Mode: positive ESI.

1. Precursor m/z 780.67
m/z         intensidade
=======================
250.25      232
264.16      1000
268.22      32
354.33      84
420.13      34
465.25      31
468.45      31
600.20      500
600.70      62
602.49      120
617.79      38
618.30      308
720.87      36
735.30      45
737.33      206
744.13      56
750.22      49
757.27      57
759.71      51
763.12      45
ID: Probably HexCer 41:1;O2, C47H91NO8, as [M+H-H2O]+. Confidence 0.74. It comes off at 38.7 min.

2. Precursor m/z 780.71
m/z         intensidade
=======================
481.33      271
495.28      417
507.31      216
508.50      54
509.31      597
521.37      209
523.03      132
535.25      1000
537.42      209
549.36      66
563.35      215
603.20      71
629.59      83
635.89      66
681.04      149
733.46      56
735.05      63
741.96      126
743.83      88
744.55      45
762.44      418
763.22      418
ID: Ion formula probably C48H94NO6+. It comes off at 60.2 min.

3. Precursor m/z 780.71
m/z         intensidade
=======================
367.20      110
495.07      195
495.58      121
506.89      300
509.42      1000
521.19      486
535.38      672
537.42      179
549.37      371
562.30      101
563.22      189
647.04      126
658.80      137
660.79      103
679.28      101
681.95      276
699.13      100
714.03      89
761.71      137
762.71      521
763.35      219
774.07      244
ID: Ion formula probably C48H94NO6+. A better scan would help confirm this. It comes off at 60.2 min.

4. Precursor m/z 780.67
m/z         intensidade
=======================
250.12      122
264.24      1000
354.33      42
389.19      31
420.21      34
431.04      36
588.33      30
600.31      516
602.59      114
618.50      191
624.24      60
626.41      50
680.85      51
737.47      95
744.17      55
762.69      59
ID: Ion formula probably C47H90NO7+. A better scan would help confirm this. It comes off at 38.7 min.

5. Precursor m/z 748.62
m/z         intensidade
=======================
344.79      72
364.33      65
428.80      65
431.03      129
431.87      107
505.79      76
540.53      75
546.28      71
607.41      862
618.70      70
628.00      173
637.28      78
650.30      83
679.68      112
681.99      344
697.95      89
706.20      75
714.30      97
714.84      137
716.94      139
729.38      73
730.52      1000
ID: Ion formula probably C42H87NO7P+. A better scan would help confirm this. It comes off at 35.0 min.

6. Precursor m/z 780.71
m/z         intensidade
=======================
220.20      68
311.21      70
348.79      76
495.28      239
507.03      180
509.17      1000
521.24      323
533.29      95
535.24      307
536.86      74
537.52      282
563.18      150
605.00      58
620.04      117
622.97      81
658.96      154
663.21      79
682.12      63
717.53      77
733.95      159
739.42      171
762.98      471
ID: Ion formula probably C48H94NO6+. A better scan would help confirm this. It comes off at 59.9 min.

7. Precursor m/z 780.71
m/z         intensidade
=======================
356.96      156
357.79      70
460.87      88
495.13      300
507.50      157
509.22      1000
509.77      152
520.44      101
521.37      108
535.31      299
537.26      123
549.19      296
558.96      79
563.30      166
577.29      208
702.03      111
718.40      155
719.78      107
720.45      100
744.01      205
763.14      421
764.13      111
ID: Ion formula probably C48H94NO6+. A better scan would help confirm this. It comes off at 60.1 min.

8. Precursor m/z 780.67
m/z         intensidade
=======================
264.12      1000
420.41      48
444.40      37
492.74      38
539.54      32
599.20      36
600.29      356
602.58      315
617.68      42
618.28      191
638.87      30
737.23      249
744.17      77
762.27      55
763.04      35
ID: Ion formula probably C47H90NO7+. A better scan would help confirm this. It comes off at 38.9 min.

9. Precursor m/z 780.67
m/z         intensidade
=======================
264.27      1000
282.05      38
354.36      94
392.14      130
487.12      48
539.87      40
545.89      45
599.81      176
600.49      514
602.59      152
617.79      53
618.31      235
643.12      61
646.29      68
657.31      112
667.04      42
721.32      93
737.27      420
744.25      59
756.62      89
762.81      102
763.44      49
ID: Ion C47H90NO7+, likely [M+H-H2O]+ of C47H91NO8; structure open. Confidence 0.74. It comes off at 38.8 min.

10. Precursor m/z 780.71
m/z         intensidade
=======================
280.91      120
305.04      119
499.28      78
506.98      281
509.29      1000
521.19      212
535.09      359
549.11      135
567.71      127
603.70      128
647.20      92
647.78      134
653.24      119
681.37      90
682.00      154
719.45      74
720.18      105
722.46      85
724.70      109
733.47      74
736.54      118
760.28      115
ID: Ion formula probably C48H94NO6+. A better scan would help confirm this. It comes off at 60.1 min.

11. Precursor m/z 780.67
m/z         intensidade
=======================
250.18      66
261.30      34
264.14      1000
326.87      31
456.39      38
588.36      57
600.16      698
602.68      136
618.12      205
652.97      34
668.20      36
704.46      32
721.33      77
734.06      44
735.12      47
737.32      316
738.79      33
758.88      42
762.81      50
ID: Ion formula probably C47H90NO7+. A better scan would help confirm this. It comes off at 38.8 min.

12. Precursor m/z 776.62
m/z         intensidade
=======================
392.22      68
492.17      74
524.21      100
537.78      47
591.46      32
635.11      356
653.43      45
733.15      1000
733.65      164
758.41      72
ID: Ion formula probably C43H87NO8P+. A better scan would help confirm this. It comes off at 32.0 min.

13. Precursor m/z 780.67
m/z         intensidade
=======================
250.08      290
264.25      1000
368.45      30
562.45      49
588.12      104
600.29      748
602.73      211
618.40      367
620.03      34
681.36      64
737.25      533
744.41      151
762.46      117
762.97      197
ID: Ion formula probably C47H90NO7+. A better scan would help confirm this. It comes off at 39.0 min.

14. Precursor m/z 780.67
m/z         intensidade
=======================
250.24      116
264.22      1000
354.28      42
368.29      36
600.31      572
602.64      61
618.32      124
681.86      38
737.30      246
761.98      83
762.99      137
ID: Ion formula probably C47H90NO7+. A better scan would help confirm this. It comes off at 38.7 min.

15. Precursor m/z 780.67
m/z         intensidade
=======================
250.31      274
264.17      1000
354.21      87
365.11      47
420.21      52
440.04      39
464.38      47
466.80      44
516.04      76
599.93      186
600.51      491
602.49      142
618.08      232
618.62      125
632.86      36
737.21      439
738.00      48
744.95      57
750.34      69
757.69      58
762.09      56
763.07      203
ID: Ion formula probably C47H90NO7+. A better scan would help confirm this. It comes off at 38.9 min.

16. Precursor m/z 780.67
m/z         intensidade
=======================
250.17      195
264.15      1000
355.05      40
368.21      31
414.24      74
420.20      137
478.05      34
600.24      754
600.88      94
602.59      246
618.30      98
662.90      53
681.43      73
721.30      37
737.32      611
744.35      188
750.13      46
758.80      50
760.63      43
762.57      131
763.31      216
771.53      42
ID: Ion formula probably C47H90NO7+. A better scan would help confirm this. It comes off at 39.1 min.

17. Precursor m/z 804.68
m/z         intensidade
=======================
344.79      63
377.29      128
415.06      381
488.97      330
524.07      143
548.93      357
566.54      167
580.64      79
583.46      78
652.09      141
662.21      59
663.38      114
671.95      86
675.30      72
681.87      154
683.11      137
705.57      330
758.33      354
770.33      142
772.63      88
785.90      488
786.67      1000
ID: Ion formula probably C46H95NO7P+. It comes off at 45.9 min.

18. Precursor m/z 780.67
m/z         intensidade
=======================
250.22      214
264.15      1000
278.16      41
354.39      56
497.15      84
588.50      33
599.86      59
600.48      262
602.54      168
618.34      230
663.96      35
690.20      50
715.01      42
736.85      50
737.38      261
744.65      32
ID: Tentatively the lipid HexCer 41:1;O2 (C47H91NO8, [M+H-H2O]+). A better scan would help confirm this. Confidence 0.69. It comes off at 38.9 min.

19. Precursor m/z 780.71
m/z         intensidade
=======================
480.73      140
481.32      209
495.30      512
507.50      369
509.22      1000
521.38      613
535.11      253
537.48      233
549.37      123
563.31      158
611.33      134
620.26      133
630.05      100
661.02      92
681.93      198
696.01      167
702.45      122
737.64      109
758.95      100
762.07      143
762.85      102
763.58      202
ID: Ion formula probably C48H94NO6+. A better scan would help confirm this. It comes off at 60.2 min.

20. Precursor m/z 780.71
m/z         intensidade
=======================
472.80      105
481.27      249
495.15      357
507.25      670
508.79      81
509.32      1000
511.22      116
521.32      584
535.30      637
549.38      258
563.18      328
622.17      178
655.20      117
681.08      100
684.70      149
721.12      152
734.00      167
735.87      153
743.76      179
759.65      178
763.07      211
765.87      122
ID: Ion formula probably C48H94NO6+. A better scan would help confirm this. It comes off at 60.3 min.

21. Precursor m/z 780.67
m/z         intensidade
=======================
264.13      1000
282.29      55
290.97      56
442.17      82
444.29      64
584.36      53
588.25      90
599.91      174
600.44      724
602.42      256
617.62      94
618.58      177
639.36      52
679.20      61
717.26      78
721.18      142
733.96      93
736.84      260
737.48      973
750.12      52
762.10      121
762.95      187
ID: Ion formula probably C47H90NO7+. A better scan would help confirm this. It comes off at 39.0 min.

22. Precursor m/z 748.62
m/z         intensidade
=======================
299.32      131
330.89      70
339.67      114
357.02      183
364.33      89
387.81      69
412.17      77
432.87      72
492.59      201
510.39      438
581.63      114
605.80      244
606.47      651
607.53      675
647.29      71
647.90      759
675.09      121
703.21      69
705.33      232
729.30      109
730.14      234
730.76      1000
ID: Ion formula probably C42H87NO7P+. It comes off at 34.0 min.

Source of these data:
Sample origin: Homo sapiens
Preparation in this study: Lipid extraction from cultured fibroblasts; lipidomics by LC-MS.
Treatment: mock infection
Genotype: PEX3 knockdown
Material: fibroblast cells
Study: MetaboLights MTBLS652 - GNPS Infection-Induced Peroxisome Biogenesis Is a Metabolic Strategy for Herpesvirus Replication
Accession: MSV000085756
